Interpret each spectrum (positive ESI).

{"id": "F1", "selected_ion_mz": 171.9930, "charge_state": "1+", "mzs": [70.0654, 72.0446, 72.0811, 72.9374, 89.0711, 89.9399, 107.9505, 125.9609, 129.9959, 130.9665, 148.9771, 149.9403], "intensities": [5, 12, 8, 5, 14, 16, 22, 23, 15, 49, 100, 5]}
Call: Reads as inorganic or metal-containing ion. It comes off at 1.3 min.

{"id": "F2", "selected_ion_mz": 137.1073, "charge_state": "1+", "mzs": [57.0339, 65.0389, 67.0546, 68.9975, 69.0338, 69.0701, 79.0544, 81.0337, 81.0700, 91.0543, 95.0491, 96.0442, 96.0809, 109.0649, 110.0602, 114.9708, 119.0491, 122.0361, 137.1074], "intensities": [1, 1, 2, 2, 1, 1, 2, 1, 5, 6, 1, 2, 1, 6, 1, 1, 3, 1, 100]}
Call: Likely formula C8H12N2 ([M+H]+, ion C8H13N2+). It comes off at 1.3 min.

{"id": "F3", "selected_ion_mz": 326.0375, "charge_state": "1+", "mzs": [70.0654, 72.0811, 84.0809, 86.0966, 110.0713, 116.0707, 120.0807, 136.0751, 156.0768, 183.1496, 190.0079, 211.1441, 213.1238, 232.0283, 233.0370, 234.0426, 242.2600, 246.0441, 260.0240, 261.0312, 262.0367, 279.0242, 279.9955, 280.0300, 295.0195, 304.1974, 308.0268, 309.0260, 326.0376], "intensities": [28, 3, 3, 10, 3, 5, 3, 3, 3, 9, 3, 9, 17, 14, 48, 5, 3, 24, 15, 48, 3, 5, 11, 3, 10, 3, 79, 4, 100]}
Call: [M+H]+ of C11H11N5O3S2, probably Urothion, CSc1c(C(O)CO)sc2nc3nc(N)[nH]c(=O)c3nc12. Class: Pteridines and derivatives. It comes off at 1.3 min.
Possible structures for C11H11N5O3S2 [M+H]+ (probability): Urothion, CSc1c(C(O)CO)sc2nc3nc(N)[nH]c(=O)c3nc12 77%; none of these 23%
Peak formulas, by exact mass: 326.0376 C11H12N5O3S2+ precursor; 308.0268 C11H10N5O2S2+ (loss of H2O); 295.0195 C10H9N5O2S2+•; 279.9955 C9H6N5O2S2+ (loss of C2H6O); 261.0312 C10H7N5O2S+•; 260.0240 C10H6N5O2S+ (loss of CH6OS); 246.0441 C10H8N5OS+ (loss of CH4O2S); 232.0283 C9H6N5OS+ (loss of C2H6O2S); 70.0654 C4H8N+

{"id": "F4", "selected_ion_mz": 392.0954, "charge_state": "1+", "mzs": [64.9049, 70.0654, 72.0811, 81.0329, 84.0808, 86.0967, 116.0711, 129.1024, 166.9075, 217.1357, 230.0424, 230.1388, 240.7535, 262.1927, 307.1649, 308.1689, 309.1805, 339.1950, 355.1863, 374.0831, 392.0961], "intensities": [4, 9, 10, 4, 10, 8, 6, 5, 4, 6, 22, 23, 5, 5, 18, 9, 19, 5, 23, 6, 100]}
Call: Ion formula C16H19NNaO9+; adduct and structure open. Another ion of the same compound would help confirm this. It comes off at 1.3 min.

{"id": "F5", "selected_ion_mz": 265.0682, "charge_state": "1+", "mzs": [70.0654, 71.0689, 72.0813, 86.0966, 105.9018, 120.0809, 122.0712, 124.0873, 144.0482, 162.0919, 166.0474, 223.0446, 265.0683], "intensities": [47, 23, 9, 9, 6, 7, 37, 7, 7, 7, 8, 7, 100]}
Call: By mass alone: 122.0712 C6H8N3+, 86.0966 C5H12N+, 72.0813 C4H10N+, 70.0654 C4H8N+. Commonly read as 86.0966 (leucine or isoleucine immonium), 70.0654 (proline immonium), though other structures fit. It comes off at 1.3 min.

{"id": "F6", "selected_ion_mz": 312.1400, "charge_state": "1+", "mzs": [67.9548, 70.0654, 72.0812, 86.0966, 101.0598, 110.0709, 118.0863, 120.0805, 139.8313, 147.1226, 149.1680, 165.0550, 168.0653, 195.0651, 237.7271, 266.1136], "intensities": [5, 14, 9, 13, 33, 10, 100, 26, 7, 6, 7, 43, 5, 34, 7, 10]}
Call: By mass alone: 120.0805 C8H10N+, 118.0863 C5H12NO2+, 110.0709 C5H8N3+, 101.0598 C5H9O2+, 86.0966 C5H12N+, 72.0812 C4H10N+, 70.0654 C4H8N+. Commonly read as 120.0805 (phenylalanine immonium), though other structures fit. It comes off at 1.4 min.

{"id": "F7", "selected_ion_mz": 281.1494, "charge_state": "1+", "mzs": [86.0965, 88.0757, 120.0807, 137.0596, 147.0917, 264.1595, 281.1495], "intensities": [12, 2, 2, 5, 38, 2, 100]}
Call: Ion formula probably C14H21N2O4+. It comes off at 1.4 min.
Possible structures for C14H20N2O4 [M+H]+ (probability): Cc1cc2ncn(CC(O)C(O)C(O)CO)c2cc1C (in silico) 13%; none of these 87%
Peak formulas, by exact mass: 281.1495 C14H21N2O4+ precursor; 147.0917 C9H11N2+; 137.0596 C8H9O2+; 120.0807 C8H10N+; 88.0757 C4H10NO+; 86.0965 C5H12N+

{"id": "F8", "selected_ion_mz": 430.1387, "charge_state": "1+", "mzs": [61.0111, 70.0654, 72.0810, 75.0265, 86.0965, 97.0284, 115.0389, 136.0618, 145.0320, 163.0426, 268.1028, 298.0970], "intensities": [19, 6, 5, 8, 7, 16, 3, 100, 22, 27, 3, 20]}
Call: Likely formula C16H23N5O7S ([M+H]+, ion C16H24N5O7S+). Class: 5'-deoxyribonucleosides. It comes off at 1.4 min.
Possible structures for C16H23N5O7S [M+H]+ (probability): CSCC1OC(n2cnc3c(NC4OC(CO)C(O)C4O)ncnc32)C(O)C1O (in silico) 20%; none of these 80%
Peak formulas, by exact mass: 298.0970 C11H16N5O3S+; 163.0426 C6H11O3S+; 145.0320 C6H9O2S+; 136.0618 C5H6N5+; 97.0284 C5H5O2+; 86.0965 C5H12N+; 75.0265 C3H7S+; 72.0810 C4H10N+; 70.0654 C4H8N+; 61.0111 C2H5S+

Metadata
Species: Homo sapiens
Acquired on: Q Exactive
Preparation in this study: Fecal samples resuspended in 5 or 50 percent ACN or MeOH; Q Exactive LC-MS/MS.
Extract: 50% methanol
Material: feces
Dataset: Fecal characterization test dataset
